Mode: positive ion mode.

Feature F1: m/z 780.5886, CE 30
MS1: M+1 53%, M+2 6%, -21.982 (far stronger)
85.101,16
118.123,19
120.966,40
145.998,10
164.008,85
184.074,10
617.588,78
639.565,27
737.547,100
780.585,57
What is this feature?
Ion formula C43H84NNaO7P+; adduct and structure open. Another ion of the same compound would help confirm this. Retention time: 1021 s.

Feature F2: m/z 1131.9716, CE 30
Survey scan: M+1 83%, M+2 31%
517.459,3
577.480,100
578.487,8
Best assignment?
Ion formula C68H132NaO10+; adduct and structure open. Another ion of the same compound would help confirm this. Much of the strong signal is not assigned to this ion. Retention time: 1021 s.

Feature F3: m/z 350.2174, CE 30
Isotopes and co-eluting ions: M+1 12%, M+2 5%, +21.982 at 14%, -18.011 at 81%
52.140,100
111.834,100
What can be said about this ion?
Tentative composition C16H32NO7+. Another ion of the same compound would help confirm this. Much of the strong signal is not assigned to this ion. Retention time: 1022 s.

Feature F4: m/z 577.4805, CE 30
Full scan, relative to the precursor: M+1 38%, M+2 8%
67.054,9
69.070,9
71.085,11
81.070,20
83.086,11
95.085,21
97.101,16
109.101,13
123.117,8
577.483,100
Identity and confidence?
Fragments with one fitting formula: 123.117 C9H15+, 109.101 C8H13+, 97.101 C7H13+, 95.085 C7H11+, 83.086 C6H11+, 81.070 C6H9+, 71.085 C5H11+, 69.070 C5H9+, 67.054 C5H7+. Ranked ion formulas (unconfirmed): C34H66NaO5+ (80% of fragment height). Retention time: 1021 s.

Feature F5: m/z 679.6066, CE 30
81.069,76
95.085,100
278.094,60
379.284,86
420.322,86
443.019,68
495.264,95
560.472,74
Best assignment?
Tentative composition C42H80NO5+. The spectrum may be mixed. Retention time: 1019 s.

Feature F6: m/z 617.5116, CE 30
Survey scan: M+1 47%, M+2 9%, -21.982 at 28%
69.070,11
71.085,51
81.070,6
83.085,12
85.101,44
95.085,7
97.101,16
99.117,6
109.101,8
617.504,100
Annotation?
Ranked ion formulas (unconfirmed): C37H70NaO5+ (84% of fragment height). If right, neutral C37H70O5, [M+Na]+. Under C37H70NaO5+: assigned ions: 109.101 C8H13+, 99.117 C7H15+, 97.101 C7H13+, 95.085 C7H11+, 85.101 C6H13+, 83.085 C6H11+, 81.070 C6H9+, 71.085 C5H11+, 69.070 C5H9+. Retention time: 1022 s.

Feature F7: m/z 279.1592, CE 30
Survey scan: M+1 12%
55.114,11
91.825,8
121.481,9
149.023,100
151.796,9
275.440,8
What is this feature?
Ion formula C16H23O4+; adduct and structure open. This scan alone may not settle the call. (p = 0.98). Retention time: 1019 s.
Peaks: m/z 149.023 C8H5O3+
Possible structures for C16H22O4 [M+H]+ (probability): 0.23 Dibutyl phthalate, CCCCOC(=O)c1ccccc1C(=O)OCCCC; 0.08 Diisobutyl phthalate, CC(C)COC(=O)c1ccccc1C(=O)OCC(C)C; 0.07 Octyl hydrogen phthalate, CCCCCCCCOC(=O)c1ccccc1C(=O)O; 0.62 none of these

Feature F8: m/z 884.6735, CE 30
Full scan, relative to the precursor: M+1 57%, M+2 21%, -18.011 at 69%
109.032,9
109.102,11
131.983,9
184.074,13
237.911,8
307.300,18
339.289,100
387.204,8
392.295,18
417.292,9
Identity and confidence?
Tentative composition C50H95NO9P+. (p = 0.71). Retention time: 1018 s.
Peaks: m/z 109.102 C8H13+; m/z 184.074 C5H15NO4P+; m/z 339.289 C21H39O3+; m/z 392.295 C27H38NO+

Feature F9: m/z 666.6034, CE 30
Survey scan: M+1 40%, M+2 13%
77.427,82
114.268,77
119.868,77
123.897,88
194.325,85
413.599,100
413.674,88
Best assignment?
Tentative composition C41H80NO5+. This scan alone may not settle the call. Much of the strong signal is not assigned to this ion. Retention time: 1021 s.

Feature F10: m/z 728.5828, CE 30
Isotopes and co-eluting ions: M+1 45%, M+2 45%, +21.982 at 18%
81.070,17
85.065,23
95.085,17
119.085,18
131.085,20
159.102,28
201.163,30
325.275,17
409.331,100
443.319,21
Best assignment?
Tentative composition C45H78NO6+. Retention time: 1022 s.
Peaks: m/z 81.070 C6H9+; m/z 85.065 C5H9O+; m/z 95.085 C7H11+; m/z 119.085 C9H11+; m/z 131.085 C10H11+; m/z 159.102 C8H15O3+; m/z 201.163 C15H21+; m/z 409.331 C25H45O4+

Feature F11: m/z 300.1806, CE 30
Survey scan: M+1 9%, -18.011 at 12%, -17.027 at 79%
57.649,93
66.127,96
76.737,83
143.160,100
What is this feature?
Tentative composition C15H26NO5+. Another ion of the same compound would help confirm this. Much of the strong signal is not assigned to this ion. Retention time: 1021 s.

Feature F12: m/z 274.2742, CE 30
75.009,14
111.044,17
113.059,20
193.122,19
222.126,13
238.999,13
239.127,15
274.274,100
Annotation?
Tentative composition C16H36NO2+. The spectrum may be mixed. Retention time: 1018 s.

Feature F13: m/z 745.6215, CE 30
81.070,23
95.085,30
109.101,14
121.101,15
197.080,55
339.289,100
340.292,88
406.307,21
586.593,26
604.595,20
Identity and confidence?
A weak lead: PE-Cer 40:1;O2, C42H85N2O6P, [M+H]+. (p = 0.56) The spectrum may be mixed. Retention time: 1022 s.
Peaks: m/z 81.070 C6H9+; m/z 95.085 C7H11+; m/z 109.101 C8H13+; m/z 121.101 C9H13+; m/z 339.289 C21H39O3+; m/z 406.307 C21H45NO4P+

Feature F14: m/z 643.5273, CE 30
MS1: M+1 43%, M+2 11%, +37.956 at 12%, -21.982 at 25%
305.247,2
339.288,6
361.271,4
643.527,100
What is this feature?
Likely formula C39H72O5 ([M+Na]+, ion C39H72NaO5+). Class: Glycerolipids. (p = 0.99). Retention time: 1021 s.
Peaks: m/z 305.247 C20H33O2+; m/z 339.288 C21H39O3+; m/z 361.271 C21H38NaO3+; m/z 643.527 C39H72NaO5+ precursor

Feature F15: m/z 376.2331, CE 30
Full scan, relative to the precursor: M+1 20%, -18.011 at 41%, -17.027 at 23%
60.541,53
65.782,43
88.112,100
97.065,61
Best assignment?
Tentative composition C18H34NO7+. This scan alone may not settle the call. (p = 0.83). Retention time: 1022 s.
Peaks: m/z 88.112 C5H14N+; m/z 97.065 C6H9O+

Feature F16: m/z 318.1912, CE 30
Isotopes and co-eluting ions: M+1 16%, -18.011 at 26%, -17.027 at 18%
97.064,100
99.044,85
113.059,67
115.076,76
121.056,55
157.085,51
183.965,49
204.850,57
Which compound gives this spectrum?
Tentative composition C15H28NO6+. (p = 0.87). Retention time: 1020 s.
Peaks: m/z 97.064 C6H9O+; m/z 99.044 C5H7O2+; m/z 113.059 C6H9O2+; m/z 115.076 C6H11O2+; m/z 157.085 C8H13O3+

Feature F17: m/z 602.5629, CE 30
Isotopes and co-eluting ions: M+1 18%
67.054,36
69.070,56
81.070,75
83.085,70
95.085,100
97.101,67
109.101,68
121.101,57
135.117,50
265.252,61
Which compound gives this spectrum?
Tentative composition C36H74NO5+. What was isolated is the M+2 isotope of that ion. (p = 0.74). Retention time: 1023 s.

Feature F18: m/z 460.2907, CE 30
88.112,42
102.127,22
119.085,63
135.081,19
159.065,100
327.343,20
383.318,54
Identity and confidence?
Fragments with one fitting formula: 159.065 C7H11O4+, 135.081 C9H11O+, 119.085 C9H11+, 102.127 C6H16N+, 88.112 C5H14N+. The spectrum may be mixed. Retention time: 1018 s.

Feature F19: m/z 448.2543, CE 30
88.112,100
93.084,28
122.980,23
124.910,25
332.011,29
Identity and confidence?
Fragments with one fitting formula: 88.112 C5H14N+. The spectrum may be mixed. Retention time: 1020 s.

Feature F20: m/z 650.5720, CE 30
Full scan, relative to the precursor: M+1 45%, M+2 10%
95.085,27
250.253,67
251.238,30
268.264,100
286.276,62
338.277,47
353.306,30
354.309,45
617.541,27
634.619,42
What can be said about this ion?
Tentative composition C40H76NO5+. This scan alone may not settle the call. Retention time: 1018 s.

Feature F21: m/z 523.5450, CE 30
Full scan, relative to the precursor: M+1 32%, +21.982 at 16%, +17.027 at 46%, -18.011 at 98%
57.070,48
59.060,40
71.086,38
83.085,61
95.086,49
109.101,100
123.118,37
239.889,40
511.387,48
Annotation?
Tentative composition C35H71O2+. This scan alone may not settle the call. (p = 0.89). Retention time: 1022 s.
Peaks: m/z 57.070 C4H9+; m/z 71.086 C5H11+; m/z 83.085 C6H11+; m/z 95.086 C7H11+; m/z 109.101 C8H13+

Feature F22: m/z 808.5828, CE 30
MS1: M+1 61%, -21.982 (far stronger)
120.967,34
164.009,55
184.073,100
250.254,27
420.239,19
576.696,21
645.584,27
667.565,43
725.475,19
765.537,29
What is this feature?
Tentative composition C44H84NNaO8P+. (p = 0.77). Retention time: 1018 s.
Peaks: m/z 164.009 C2H8NNaO4P+; m/z 420.239 C22H38NaO4P+•; m/z 765.537 C42H79NaO8P+ (loss of C2H5N)

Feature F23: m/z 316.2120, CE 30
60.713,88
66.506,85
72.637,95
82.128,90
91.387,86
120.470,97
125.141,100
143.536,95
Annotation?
Tentative composition C16H30NO5+. This scan alone may not settle the call. Much of the strong signal is not assigned to this ion. The spectrum may be mixed. Retention time: 1019 s.

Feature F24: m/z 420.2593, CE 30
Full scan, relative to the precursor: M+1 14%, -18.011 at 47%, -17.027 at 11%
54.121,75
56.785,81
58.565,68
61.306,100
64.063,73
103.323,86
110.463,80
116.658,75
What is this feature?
Tentative composition C20H38NO8+. This scan alone may not settle the call. Much of the strong signal is not assigned to this ion. Retention time: 1019 s.

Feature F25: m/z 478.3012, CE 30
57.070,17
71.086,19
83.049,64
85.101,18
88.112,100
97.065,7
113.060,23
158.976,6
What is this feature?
Ranked ion formulas (unconfirmed): C23H44NO9+ (94% of fragment height). Under C23H44NO9+: assigned ions: 158.976 CH3O9+, 113.060 C6H9O2+, 97.065 C6H9O+, 85.101 C6H13+, 83.049 C5H7O+, 71.086 C5H11+, 57.070 C4H9+. The spectrum may be mixed. Retention time: 1019 s.

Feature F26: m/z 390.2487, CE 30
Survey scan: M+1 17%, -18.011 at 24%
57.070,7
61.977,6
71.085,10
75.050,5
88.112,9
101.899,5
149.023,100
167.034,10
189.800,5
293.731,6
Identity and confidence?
Fragments with one fitting formula: 88.112 C5H14N+, 71.085 C5H11+, 57.070 C4H9+. Retention time: 1022 s.

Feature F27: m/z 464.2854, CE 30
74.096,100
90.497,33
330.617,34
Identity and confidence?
Tentative composition C22H42NO9+. Another ion of the same compound would help confirm this. (p = 0.76) The spectrum may be mixed. Retention time: 1022 s.
Peaks: m/z 74.096 C4H12N+

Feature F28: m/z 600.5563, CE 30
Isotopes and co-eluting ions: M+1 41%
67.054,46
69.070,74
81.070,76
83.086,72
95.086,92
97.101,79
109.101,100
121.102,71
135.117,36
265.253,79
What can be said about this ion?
Likely formula C36H70O5 ([M+NH4]+, ion C36H74NO5+). (p = 0.74). Retention time: 1021 s.
Peaks: m/z 67.054 C5H7+; m/z 69.070 C5H9+; m/z 81.070 C6H9+; m/z 83.086 C6H11+; m/z 95.086 C7H11+; m/z 97.101 C7H13+; m/z 109.101 C8H13+; m/z 121.102 C9H13+; m/z 135.117 C10H15+; m/z 265.253 C18H33O+
Possible structures for C36H70O5 [M+NH4]+ (probability): 0.17 12-(12-hydroxyoctadecanoyloxy)octadecanoic acid, CCCCCCC(O)CCCCCCCCCCC(=O)OC(CCCCCC)CCCCCCCCCCC(=O)O; 0.05 12-(7-hydroxyoctadecanoyloxy)octadecanoic acid, CCCCCCCCCCCC(O)CCCCCC(=O)OC(CCCCCC)CCCCCCCCCCC(=O)O; 0.78 none of these

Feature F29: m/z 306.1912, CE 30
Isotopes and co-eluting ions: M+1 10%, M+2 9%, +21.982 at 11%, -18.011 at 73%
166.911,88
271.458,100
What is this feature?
Tentative composition C14H28NO6+. Another ion of the same compound would help confirm this. Much of the strong signal is not assigned to this ion. Retention time: 1018 s.

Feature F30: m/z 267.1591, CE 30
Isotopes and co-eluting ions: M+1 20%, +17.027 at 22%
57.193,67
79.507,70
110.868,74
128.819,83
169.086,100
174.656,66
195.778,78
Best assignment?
Tentative composition C15H23O4+. Much of the strong signal is not assigned to this ion. Retention time: 1018 s.

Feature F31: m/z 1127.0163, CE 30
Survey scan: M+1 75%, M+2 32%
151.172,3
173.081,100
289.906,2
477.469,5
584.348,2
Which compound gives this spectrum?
Tentative composition C68H136NO10+. Retention time: 1020 s.
Peaks: m/z 173.081 C8H13O4+

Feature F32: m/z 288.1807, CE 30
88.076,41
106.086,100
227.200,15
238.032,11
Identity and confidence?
Ion formula C14H26NO5+; adduct and structure open. This scan alone may not settle the call. (p = 0.92) The spectrum may be mixed. Retention time: 1020 s.
Peaks: m/z 88.076 C4H10NO+; m/z 106.086 C4H12NO2+

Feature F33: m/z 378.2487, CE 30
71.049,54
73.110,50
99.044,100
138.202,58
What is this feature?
Tentative composition C18H36NO7+. This scan alone may not settle the call. (p = 0.89) The spectrum may be mixed. Retention time: 1020 s.
Peaks: m/z 71.049 C4H7O+; m/z 99.044 C5H7O2+

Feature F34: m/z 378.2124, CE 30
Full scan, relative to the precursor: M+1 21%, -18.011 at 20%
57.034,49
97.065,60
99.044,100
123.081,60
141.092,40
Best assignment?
Ion formula C17H32NO8+; adduct and structure open. This scan alone may not settle the call. (p = 0.91). Retention time: 1020 s.
Peaks: m/z 57.034 C3H5O+; m/z 97.065 C6H9O+; m/z 99.044 C5H7O2+; m/z 123.081 C8H11O+; m/z 141.092 C8H13O2+

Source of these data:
Species: Caenorhabditis elegans
Acquired on: Thermo Orbitrap ID-X Tribrid
Medium: NGM plates with OP50, 51 mM NaCl
Genotype: wild type
Time: day 1 adult
Method: positive mode lipidomics, C18
Material: whole worms (day 1 adults)
Sample: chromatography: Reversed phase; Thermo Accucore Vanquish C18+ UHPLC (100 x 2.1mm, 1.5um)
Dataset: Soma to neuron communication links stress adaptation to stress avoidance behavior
